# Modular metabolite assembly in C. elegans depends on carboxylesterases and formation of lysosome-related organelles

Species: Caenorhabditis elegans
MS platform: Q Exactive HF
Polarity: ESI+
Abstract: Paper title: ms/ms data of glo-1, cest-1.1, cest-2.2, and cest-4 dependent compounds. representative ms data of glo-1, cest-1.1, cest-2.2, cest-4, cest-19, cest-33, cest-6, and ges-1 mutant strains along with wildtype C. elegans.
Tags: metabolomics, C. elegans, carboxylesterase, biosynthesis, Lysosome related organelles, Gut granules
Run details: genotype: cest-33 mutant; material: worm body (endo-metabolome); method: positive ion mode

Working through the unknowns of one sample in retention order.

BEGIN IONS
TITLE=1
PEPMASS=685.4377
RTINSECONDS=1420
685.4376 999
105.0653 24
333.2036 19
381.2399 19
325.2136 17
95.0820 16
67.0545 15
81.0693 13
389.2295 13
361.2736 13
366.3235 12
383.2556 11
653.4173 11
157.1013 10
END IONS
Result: Low-mass fragments fit 105.0653 C3H9N2O2+, 81.0693 C6H9+.

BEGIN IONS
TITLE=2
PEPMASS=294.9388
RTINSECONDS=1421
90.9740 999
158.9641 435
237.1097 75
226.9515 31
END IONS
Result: Reads as inorganic or metal-containing ion. Confidence 0.80.

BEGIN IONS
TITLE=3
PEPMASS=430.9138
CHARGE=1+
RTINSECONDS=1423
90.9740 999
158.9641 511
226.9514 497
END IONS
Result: Reads as salt cluster ion (C6H6O12Na7+). Confidence 0.84.

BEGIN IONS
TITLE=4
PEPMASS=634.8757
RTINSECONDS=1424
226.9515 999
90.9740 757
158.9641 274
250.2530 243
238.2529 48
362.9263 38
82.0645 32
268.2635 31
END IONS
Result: Reads as inorganic or metal-containing ion. Confidence 0.80.

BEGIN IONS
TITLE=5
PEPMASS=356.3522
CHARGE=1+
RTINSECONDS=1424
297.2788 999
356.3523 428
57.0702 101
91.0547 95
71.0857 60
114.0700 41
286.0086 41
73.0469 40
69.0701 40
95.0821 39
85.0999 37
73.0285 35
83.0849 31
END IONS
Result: Ion formula probably C22H46NO2+. The call may need more than this one scan.

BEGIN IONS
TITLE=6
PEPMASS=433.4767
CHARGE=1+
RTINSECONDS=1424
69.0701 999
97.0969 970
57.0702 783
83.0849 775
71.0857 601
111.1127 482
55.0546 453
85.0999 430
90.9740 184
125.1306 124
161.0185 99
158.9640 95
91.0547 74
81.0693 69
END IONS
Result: Low-mass fragments fit 83.0849 C6H11+, 81.0693 C6H9+.

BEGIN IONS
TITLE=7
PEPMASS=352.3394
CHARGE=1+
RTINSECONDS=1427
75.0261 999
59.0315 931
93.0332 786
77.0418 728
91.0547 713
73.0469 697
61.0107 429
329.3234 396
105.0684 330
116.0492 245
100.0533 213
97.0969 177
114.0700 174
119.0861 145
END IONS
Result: Low-mass fragments fit 93.0332 C6H5O+.

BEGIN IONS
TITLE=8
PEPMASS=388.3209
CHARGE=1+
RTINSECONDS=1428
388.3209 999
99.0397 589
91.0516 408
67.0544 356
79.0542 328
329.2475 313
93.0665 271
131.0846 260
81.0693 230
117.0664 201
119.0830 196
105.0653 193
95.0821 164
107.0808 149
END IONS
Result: Low-mass fragments fit 131.0846 C10H11+, 107.0808 C3H11N2O2+, 105.0653 C3H9N2O2+, 81.0693 C6H9+.

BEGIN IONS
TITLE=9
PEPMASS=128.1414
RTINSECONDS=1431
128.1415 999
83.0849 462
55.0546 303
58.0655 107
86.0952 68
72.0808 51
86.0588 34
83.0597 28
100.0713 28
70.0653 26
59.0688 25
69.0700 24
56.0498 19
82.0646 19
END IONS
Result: Low-mass fragments fit 83.0849 C6H11+.

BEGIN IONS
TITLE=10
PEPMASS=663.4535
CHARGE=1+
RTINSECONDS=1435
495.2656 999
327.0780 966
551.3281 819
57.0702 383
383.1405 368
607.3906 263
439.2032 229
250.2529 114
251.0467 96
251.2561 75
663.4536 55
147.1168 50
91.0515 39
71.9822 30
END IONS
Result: Ion formula probably C42H64O4P+. The call may need more than this one scan.

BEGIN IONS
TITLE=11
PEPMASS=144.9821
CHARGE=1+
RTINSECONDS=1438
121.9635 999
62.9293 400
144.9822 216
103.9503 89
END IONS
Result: Reads as inorganic or metal-containing ion. Confidence 0.80.

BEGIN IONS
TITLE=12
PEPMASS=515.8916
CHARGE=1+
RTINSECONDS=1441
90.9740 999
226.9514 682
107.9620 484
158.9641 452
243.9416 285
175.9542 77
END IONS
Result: Reads as inorganic or metal-containing ion. Confidence 0.80.

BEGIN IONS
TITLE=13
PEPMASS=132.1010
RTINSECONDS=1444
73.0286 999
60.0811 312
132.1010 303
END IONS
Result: Ion C6H14NO2+, likely [M+H]+ of C6H13NO2; structure open. Confidence 0.77.
Peak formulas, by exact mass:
- 60.0811 C3H10N+ (C3H4O2 lost)
- 73.0286 C3H5O2+ (C3H9N lost)
- 132.1010 C6H14NO2+ (precursor)

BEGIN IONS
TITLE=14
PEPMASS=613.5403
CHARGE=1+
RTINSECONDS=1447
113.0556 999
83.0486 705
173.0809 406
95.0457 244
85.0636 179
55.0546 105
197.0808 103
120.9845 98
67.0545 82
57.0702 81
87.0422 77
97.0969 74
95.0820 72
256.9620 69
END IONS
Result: Low-mass fragments fit 173.0809 C9H9N4+, 83.0486 C5H7O+.

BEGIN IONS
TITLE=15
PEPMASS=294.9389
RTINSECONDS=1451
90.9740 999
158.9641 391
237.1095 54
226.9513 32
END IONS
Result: Reads as inorganic or metal-containing ion. Confidence 0.80.

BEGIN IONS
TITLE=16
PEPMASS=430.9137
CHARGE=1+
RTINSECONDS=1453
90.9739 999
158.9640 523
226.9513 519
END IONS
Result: Reads as salt cluster ion (C6H6O12Na7+). Confidence 0.84.

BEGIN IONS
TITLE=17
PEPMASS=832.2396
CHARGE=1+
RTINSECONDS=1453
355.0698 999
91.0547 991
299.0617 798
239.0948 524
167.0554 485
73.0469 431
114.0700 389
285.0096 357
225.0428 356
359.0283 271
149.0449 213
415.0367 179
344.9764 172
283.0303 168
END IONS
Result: Reads as siloxane background ion. Confidence 0.95.

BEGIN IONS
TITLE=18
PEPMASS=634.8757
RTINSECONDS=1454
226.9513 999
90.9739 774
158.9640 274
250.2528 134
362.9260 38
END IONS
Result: Reads as inorganic or metal-containing ion. Confidence 0.80.

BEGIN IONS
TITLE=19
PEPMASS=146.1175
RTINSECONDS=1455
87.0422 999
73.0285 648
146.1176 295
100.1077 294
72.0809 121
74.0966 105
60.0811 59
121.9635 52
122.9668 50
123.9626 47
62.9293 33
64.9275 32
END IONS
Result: The ion is C7H16NO2+. Much of the strong signal is not assigned to this ion.

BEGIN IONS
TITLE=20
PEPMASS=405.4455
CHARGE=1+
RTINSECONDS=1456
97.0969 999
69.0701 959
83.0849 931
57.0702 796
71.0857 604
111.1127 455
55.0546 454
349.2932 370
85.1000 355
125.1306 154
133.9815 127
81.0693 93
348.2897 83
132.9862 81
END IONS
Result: Low-mass fragments fit 83.0849 C6H11+, 81.0693 C6H9+.

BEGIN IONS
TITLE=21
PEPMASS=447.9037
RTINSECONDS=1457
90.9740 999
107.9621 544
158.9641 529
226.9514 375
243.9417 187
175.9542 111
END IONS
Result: Reads as inorganic or metal-containing ion. Confidence 0.80.

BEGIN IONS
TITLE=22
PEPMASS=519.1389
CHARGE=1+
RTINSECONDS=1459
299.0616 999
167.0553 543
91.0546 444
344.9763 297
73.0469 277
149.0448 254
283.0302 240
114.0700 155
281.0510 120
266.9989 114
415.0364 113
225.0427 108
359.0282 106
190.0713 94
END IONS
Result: Low-mass fragments fit 167.0553 C6H7N4O2+, 149.0448 C6H5N4O+.

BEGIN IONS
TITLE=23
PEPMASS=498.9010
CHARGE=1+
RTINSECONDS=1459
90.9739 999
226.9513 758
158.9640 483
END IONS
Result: Reads as salt cluster ion (C7H3O10F6Na6+). Confidence 0.96.

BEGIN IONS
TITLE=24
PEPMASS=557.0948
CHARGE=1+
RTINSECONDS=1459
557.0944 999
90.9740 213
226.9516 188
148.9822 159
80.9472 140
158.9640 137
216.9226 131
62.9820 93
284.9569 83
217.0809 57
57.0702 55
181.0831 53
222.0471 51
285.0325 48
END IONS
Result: Reads as inorganic or metal-containing ion. Confidence 0.65.

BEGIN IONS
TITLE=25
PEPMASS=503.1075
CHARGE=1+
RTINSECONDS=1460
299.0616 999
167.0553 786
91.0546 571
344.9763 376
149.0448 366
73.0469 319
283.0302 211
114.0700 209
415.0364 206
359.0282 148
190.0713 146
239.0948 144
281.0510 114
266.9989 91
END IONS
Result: Low-mass fragments fit 167.0553 C6H7N4O2+, 149.0448 C6H5N4O+.

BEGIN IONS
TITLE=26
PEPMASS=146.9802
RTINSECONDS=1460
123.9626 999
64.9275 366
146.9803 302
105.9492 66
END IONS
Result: Reads as magnesium adduct ion (MgC2H4N2O2Cl+). Confidence 0.69.

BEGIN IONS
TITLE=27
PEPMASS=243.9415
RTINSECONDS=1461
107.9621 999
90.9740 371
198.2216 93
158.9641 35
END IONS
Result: Reads as inorganic or metal-containing ion. Confidence 0.80.

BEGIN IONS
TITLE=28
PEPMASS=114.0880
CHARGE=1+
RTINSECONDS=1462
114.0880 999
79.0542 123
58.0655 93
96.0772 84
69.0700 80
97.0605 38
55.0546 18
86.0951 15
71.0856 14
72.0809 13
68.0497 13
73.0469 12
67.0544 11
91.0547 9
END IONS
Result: Losses from the precursor: NH3 to 97.0605, H2O to 96.0772.

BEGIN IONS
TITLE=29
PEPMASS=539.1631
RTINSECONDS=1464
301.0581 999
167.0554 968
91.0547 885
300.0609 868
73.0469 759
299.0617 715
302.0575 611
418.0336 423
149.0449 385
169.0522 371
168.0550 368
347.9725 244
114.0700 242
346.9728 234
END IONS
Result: Low-mass fragments fit 168.0550 C10H6N3+, 167.0554 C6H7N4O2+, 149.0449 C6H5N4O+.
